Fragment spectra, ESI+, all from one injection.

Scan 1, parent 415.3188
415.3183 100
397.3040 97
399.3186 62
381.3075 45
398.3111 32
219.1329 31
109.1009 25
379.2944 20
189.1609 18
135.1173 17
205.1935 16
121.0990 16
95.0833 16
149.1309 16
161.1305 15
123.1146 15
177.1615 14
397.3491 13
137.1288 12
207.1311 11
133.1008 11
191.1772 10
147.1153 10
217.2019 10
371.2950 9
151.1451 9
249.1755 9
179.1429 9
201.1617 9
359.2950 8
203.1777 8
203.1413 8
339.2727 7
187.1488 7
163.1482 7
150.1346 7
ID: Best ion formula, uncertain: C27H43O3+. Eluted at 11.9 min.

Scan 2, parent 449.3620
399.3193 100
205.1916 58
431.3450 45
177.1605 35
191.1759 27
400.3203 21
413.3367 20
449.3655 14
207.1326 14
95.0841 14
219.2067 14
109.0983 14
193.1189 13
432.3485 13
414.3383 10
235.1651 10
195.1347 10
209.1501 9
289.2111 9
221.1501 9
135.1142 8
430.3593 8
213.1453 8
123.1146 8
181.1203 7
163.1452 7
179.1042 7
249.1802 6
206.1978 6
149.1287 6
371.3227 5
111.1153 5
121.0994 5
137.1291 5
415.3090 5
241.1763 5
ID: Best ion formula, uncertain: C28H49O4+. This scan alone may not settle the call. Much of the strong signal is not assigned to this ion. Eluted at 12.0 min.

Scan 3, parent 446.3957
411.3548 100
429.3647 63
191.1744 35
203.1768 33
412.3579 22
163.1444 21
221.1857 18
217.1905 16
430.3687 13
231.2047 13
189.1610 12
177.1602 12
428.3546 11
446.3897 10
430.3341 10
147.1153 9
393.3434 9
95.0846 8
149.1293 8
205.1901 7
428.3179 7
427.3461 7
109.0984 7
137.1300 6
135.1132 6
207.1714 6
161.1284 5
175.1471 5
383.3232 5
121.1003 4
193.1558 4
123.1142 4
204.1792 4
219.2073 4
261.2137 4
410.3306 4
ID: The ion is C29H52NO2+. This scan alone may not settle the call. Eluted at 12.0 min.

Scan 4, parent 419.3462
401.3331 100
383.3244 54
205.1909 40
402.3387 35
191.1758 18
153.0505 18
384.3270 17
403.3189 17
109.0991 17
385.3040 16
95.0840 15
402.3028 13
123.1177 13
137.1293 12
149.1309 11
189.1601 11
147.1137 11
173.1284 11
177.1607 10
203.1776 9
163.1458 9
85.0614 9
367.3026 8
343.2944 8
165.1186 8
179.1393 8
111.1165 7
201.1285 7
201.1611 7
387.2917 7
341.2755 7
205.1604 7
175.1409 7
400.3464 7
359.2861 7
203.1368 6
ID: Mass differences fit H2O to 401.3331, 2 H2O to 383.3244. Fragments with one fitting formula: 123.1177 C9H15+, 111.1165 C8H15+. Candidate ion formulas, none certain: C22H47N2O5+ (score 0.35, explains 81%). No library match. Eluted at 12.2 min.

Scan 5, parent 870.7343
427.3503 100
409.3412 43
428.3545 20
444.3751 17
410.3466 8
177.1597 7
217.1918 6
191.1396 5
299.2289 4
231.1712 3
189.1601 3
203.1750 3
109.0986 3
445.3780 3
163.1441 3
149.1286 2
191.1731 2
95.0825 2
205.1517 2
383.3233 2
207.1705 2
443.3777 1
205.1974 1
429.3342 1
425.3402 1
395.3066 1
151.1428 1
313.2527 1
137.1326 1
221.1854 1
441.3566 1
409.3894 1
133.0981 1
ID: The ion is C58H96NO4+. Another ion of the same compound would help confirm this. Much of the strong signal is not assigned to this ion. Eluted at 12.2 min.

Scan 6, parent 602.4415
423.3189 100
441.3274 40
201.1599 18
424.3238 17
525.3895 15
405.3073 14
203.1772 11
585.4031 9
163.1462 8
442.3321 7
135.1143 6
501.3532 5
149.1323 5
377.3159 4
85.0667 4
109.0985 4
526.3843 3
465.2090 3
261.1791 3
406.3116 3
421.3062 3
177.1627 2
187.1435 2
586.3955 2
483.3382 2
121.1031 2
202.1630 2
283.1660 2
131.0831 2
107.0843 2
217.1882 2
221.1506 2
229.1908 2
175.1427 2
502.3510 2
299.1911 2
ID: Best ion formula, uncertain: C36H60NO6+. Much of the strong signal is not assigned to this ion. Eluted at 12.3 min.

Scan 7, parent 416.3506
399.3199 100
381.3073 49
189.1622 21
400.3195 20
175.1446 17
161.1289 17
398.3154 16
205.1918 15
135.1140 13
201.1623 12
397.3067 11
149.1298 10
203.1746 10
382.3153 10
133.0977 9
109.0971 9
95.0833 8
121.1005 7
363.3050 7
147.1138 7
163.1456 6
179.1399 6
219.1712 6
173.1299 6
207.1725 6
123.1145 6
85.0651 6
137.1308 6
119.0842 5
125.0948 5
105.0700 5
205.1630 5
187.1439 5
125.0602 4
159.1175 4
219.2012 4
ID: Best ion formula, uncertain: C27H46NO2+. Another ion of the same compound would help confirm this. Eluted at 12.3 min.

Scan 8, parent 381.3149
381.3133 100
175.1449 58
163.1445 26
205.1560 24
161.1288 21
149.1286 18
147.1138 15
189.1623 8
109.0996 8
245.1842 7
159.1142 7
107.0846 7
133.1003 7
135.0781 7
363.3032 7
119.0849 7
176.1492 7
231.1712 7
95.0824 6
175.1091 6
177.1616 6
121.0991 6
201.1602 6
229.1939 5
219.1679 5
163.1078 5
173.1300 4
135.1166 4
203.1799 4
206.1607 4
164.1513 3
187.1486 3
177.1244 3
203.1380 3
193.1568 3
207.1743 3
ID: Best ion formula, uncertain: C27H41O+. Eluted at 12.3 min.

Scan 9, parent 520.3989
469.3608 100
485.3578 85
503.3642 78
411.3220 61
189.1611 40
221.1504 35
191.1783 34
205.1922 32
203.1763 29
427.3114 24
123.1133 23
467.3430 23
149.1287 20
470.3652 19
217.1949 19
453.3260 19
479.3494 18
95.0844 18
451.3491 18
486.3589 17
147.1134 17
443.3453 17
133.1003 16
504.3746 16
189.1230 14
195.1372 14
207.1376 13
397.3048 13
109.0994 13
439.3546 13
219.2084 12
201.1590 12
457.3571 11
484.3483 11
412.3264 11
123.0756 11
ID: Best ion formula, uncertain: C31H54NO5+. Eluted at 12.3 min.

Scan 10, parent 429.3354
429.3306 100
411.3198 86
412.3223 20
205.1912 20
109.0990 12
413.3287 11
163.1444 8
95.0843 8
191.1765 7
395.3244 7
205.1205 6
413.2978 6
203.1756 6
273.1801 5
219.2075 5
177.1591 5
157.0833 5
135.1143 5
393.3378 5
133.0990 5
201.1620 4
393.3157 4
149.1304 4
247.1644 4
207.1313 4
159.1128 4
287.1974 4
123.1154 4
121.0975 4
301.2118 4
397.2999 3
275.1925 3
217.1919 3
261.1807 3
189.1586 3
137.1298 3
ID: C28H45O3+; most likely C28H44O3 as [M+H]+. No structure assigned. Eluted at 12.4 min.

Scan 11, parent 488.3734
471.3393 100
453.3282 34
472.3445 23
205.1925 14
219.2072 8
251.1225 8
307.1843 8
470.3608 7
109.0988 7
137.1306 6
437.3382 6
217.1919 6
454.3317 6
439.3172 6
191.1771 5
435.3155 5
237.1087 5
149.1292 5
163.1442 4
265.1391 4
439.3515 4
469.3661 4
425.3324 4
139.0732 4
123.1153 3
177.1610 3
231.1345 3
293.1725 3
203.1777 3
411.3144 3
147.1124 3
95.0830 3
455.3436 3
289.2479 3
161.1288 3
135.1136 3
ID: The ion is C30H50NO4+. This scan alone may not settle the call. Much of the strong signal is not assigned to this ion. Eluted at 12.5 min.

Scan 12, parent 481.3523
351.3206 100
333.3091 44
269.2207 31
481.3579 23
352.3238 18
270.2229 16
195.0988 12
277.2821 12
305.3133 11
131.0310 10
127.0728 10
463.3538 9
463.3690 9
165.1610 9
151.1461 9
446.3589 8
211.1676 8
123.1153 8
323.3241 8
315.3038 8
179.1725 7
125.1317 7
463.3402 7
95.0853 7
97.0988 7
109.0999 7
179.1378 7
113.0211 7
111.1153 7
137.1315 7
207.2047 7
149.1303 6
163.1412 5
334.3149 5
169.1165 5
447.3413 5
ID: Best ion formula, uncertain: C28H49O6+. Another ion of the same compound would help confirm this. Much of the strong signal is not assigned to this ion. Eluted at 12.5 min.

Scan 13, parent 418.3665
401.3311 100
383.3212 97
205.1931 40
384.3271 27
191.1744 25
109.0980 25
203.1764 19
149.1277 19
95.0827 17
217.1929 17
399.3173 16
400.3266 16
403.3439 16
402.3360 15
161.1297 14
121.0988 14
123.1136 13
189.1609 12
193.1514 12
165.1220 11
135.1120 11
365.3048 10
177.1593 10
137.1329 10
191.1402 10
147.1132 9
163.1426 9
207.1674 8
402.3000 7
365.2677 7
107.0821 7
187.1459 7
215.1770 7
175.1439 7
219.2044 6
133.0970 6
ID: Best ion formula, uncertain: C27H48NO2+. Eluted at 12.8 min.

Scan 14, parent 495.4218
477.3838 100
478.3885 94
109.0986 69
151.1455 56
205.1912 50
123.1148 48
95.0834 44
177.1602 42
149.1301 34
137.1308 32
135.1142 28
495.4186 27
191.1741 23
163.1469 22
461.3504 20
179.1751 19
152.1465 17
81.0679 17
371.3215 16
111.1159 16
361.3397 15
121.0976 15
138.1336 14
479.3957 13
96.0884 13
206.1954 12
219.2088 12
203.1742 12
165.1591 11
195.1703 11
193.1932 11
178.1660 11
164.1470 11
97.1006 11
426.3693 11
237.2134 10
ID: Best ion formula, uncertain: C30H56NO4+. What was isolated is the M+1 isotope of that ion. Eluted at 12.8 min.

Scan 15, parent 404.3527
343.2937 100 C22H40NaO+ loss of C2H7NO
404.3518 46 precursor
205.1911 36
387.3168 27
344.2968 14
385.3368 13
386.3428 13 C24H45NNaO+ loss of H2O
221.1479 13
109.0999 12
369.3107 11
95.0839 9
123.1134 9
163.1447 8
219.2062 8
149.1307 8
137.0950 7
161.1289 7
135.1117 6
165.1247 6 C9H18NaO+
175.1440 6
177.1595 6
191.1777 5
111.0799 5 C7H11O+
137.1283 5
151.1442 5
206.1936 5
121.0967 5
189.1636 4
203.1702 4
207.1769 4
193.1532 4
201.1589 4
181.1509 4
351.3007 3
119.0807 3
185.1561 3
ID: Best ion formula, uncertain: C24H47NNaO2+. Another ion of the same compound would help confirm this. Eluted at 12.9 min.

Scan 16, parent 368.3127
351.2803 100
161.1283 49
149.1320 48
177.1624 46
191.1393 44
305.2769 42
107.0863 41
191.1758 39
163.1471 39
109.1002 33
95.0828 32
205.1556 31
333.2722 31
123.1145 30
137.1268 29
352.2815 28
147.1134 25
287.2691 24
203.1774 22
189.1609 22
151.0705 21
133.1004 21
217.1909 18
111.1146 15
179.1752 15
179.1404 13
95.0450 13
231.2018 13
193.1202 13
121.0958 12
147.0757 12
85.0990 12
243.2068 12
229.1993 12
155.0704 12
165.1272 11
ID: Mass differences fit H2O + NH3 to 333.2722. Fragments with one fitting formula: 107.0863 C8H11+. No formula scored well. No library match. Eluted at 13.0 min.

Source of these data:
Species: Euphorbia platyclada
MS platform: Maxis II q-TOF
Preparation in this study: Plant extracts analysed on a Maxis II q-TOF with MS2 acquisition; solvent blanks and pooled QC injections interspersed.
Study: Various plant parts
